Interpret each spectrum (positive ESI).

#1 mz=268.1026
mz=94.034; height=4
mz=98.061; height=3
mz=106.076; height=2
mz=108.041; height=2
mz=109.047; height=5
mz=110.057; height=7
mz=117.064; height=3
mz=118.088; height=4
mz=119.032; height=27
mz=120.037; height=4
mz=124.042; height=2
mz=126.048; height=5
mz=129.056; height=3
mz=136.060; height=100
mz=137.045; height=20; label=C5H5N4O+
mz=139.075; height=2
mz=160.057; height=3
Assignment: [M+H]+ of C10H13N5O4, probably Adenosine, Nc1ncnc2c1ncn2C1OC(CO)C(O)C1O. Likely class: Purine nucleosides. RT = 130 s.
Ranked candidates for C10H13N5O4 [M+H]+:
  Adenosine, Nc1ncnc2c1ncn2C1OC(CO)C(O)C1O: 0.81
  none of these: 0.19

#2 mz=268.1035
mz=94.035; height=2
mz=109.047; height=5
mz=119.034; height=22
mz=136.062; height=100; label=C5H6N5+ protonated adenine
mz=137.054; height=12
mz=268.102; height=10; label=C10H14N5O4+ precursor
Assignment: [M+H]+ of C10H13N5O4, probably Adenosine, Nc1ncnc2c1ncn2C1OC(CO)C(O)C1O. Likely class: Purine nucleosides. RT = 163 s.
Ranked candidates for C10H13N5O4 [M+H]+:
  Adenosine, Nc1ncnc2c1ncn2C1OC(CO)C(O)C1O: 0.87
  none of these: 0.13

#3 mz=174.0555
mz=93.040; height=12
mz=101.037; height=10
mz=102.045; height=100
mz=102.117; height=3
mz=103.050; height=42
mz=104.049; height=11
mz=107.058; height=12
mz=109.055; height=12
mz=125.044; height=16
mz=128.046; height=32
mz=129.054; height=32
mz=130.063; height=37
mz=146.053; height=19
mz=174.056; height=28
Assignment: C10H8NO2+; most likely C10H7NO2 as [M+H]+. No structure assigned. RT = 167 s

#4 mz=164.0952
mz=91.024; height=3
mz=92.036; height=3
mz=93.029; height=17
mz=94.038; height=33; label=C4H4N3+ (C3H6N2 lost)
mz=95.042; height=9
mz=96.054; height=7; label=C4H6N3+ (C3H4N2 lost)
mz=100.070; height=11
mz=104.044; height=3
mz=105.066; height=10
mz=106.036; height=3
mz=107.040; height=26
mz=108.047; height=41
mz=109.032; height=13
mz=110.094; height=2
mz=119.042; height=12
mz=120.042; height=66
mz=121.050; height=100; label=C5H5N4+ (C2H5N lost)
mz=122.056; height=34
mz=123.064; height=18; label=C5H7N4+ (C2H3N lost)
mz=124.068; height=7
mz=133.065; height=3
mz=135.065; height=7; label=C6H7N4+ (CH3N lost)
mz=136.024; height=2
mz=137.079; height=7
mz=145.087; height=2
mz=147.094; height=3
mz=148.059; height=4
mz=149.068; height=10
mz=150.080; height=4
mz=152.031; height=5
mz=153.031; height=3
mz=164.094; height=89
Assignment: [M+H]+ of C7H9N5; a weak lead is 6-dimethylaminopurine, CN(C)c1ncnc2nc[nH]c12 or something close to it. This scan alone may not settle the call. RT = 185 s.
Ranked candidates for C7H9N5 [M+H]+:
  6-dimethylaminopurine, CN(C)c1ncnc2nc[nH]c12: 0.37
  none of these: 0.63

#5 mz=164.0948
mz=92.019; height=6
mz=93.031; height=15
mz=94.035; height=45
mz=95.041; height=7
mz=96.051; height=8
mz=100.071; height=2
mz=103.051; height=3
mz=105.061; height=10
mz=106.043; height=7
mz=107.038; height=21
mz=108.049; height=33
mz=109.033; height=7
mz=110.073; height=5
mz=118.033; height=3
mz=119.035; height=21; label=C5H3N4+ (C2H7N lost)
mz=120.042; height=79
mz=121.049; height=100; label=C5H5N4+ (C2H5N lost)
mz=122.056; height=34
mz=123.066; height=15; label=C5H7N4+ (C2H3N lost)
mz=124.077; height=2
mz=148.063; height=2
mz=149.068; height=12
mz=150.069; height=5
mz=152.031; height=5
mz=162.076; height=10
mz=164.093; height=99; label=C7H10N5+ precursor
Assignment: C7H10N5+; most likely C7H9N5 as [M+H]+. No structure assigned. This scan alone may not settle the call. RT = 189 s.
Ranked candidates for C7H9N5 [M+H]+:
  6-dimethylaminopurine, CN(C)c1ncnc2nc[nH]c12: 0.26
  none of these: 0.74

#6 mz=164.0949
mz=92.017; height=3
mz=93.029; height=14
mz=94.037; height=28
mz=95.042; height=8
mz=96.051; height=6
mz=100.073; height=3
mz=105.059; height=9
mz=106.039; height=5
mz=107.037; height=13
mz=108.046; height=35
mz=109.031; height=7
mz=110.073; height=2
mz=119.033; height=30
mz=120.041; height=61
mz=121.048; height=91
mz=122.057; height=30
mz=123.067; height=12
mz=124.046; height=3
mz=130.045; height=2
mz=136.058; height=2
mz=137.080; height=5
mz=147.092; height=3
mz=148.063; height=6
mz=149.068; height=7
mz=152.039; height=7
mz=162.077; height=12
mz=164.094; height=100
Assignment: Tentative composition C7H10N5+. This scan alone may not settle the call. RT = 191 s

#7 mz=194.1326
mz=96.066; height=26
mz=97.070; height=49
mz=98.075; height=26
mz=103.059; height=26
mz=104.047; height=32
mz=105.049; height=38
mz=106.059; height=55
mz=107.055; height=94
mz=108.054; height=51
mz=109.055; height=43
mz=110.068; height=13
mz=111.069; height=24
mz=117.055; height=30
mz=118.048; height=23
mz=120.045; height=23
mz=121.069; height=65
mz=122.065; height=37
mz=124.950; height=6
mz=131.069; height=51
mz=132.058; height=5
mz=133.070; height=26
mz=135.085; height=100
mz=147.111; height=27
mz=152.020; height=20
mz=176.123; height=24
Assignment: No confident formula. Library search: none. RT = 193 s

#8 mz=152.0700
mz=108.045; height=20; label=C6H6NO+ (C2H4O lost)
mz=109.048; height=36
mz=110.058; height=100; label=C6H8NO+ (C2H2O lost)
mz=136.068; height=27
Assignment: C8H10NO2+; most likely C8H9NO2 as [M+H]+. No structure assigned. RT = 199 s.
Ranked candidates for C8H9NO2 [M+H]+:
  Acetaminophen, CC(=O)Nc1ccc(O)cc1: 0.30
  3-Acetamidophenol, CC(=O)Nc1cccc(O)c1: 0.03
  none of these: 0.67

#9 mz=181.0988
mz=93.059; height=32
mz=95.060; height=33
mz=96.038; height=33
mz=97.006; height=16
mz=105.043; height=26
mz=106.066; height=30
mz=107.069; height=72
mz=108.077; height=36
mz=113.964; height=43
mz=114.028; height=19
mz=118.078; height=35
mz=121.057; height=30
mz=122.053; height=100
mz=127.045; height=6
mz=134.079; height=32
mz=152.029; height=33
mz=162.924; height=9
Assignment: Precursor loses C2H5NO2 to 106.066. No confident formula. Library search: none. RT = 204 s

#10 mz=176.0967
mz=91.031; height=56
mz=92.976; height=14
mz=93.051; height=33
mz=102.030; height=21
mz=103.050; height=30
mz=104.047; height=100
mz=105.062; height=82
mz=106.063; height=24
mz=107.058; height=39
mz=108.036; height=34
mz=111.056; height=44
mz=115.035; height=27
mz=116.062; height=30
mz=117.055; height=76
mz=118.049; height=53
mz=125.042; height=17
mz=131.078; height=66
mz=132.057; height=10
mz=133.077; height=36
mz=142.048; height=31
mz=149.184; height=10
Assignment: Fragments with one fitting formula: 111.056 C5H7N2O+. No confident formula. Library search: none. RT = 215 s

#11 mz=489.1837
mz=98.059; height=16; label=C5H8NO+
mz=100.075; height=16; label=C5H10NO+
mz=108.077; height=18
mz=111.132; height=2
mz=114.054; height=14; label=C5H8NO2+
mz=123.076; height=11; label=C3H11N2O3+
mz=125.071; height=100; label=C6H9N2O+
mz=126.070; height=17
mz=126.141; height=6
mz=128.103; height=6
mz=130.063; height=14; label=C9H8N+
mz=139.968; height=3
mz=153.104; height=16
mz=160.997; height=8
mz=171.109; height=9
mz=181.100; height=91
mz=182.110; height=14
mz=217.008; height=2
mz=245.091; height=5
mz=247.109; height=4
mz=256.028; height=5
mz=262.330; height=3
mz=264.068; height=14; label=C13H14NO3S+
mz=268.101; height=11
mz=272.117; height=10
mz=289.043; height=11; label=C9H13N4O3S2+
mz=317.029; height=9
mz=319.038; height=9; label=C11H15N2O5S2+
mz=386.100; height=15; label=C19H20N3O2S2+
mz=389.738; height=14
mz=415.039; height=9
mz=416.136; height=11
mz=443.097; height=9
mz=474.250; height=5
mz=487.336; height=8
Assignment: Tentative composition C20H33N4O6S2+. This scan alone may not settle the call. RT = 217 s.
Ranked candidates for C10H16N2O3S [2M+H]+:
  Cyclo(L-Pro-OMet), C[S+]([O-])CCC1NC(=O)C2CCCN2C1=O: 0.30
  none of these: 0.70

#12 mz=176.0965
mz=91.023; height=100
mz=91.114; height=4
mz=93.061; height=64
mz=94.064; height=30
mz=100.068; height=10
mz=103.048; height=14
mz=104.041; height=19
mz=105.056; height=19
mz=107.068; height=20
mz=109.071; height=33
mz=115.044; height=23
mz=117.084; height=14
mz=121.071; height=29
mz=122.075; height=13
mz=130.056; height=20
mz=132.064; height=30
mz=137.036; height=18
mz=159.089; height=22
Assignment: No confident formula. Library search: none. RT = 219 s

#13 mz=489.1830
mz=96.057; height=2
mz=98.062; height=3
mz=122.085; height=2
mz=123.071; height=2
mz=125.071; height=100; label=C6H9N2O+
mz=126.070; height=6
mz=153.081; height=2
mz=181.098; height=31
mz=182.136; height=3
mz=245.094; height=13
mz=246.079; height=2
Assignment: Tentative composition C20H33N4O6S2+. RT = 223 s.
Ranked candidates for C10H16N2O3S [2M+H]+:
  Cyclo(L-Pro-OMet), C[S+]([O-])CCC1NC(=O)C2CCCN2C1=O: 0.30
  none of these: 0.70

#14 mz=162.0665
mz=93.042; height=19
mz=94.045; height=9
mz=100.072; height=6
mz=103.050; height=6
mz=105.072; height=14
mz=106.062; height=4
mz=108.062; height=4
mz=118.039; height=5; label=C6H4N3+ (C2H4O lost)
mz=120.054; height=100; label=C6H6N3+ (C2H2O lost)
mz=121.061; height=6
mz=122.057; height=15
mz=123.068; height=6
mz=136.050; height=4; label=C6H6N3O+ (C2H2 lost)
mz=144.057; height=4
Assignment: C8H8N3O+; most likely C8H7N3O as [M+H]+. No structure assigned. This scan alone may not settle the call. RT = 242 s

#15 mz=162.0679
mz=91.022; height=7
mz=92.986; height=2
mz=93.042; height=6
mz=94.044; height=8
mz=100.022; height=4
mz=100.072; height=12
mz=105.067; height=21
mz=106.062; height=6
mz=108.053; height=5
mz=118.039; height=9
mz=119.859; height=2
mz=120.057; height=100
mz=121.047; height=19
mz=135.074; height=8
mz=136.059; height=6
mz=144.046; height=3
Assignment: Tentative composition C8H8N3O+. This scan alone may not settle the call. RT = 244 s

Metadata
Organism: Bacteria (unidentified marine isolate)
Mass spectrometer: micrOTOF-Q II
Study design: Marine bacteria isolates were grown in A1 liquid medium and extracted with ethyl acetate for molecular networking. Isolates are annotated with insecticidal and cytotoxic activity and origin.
Extract: ethyl acetate
Medium: A1 liquid medium
Material: bacterial culture extract
Insecticidal activity class: C
Method: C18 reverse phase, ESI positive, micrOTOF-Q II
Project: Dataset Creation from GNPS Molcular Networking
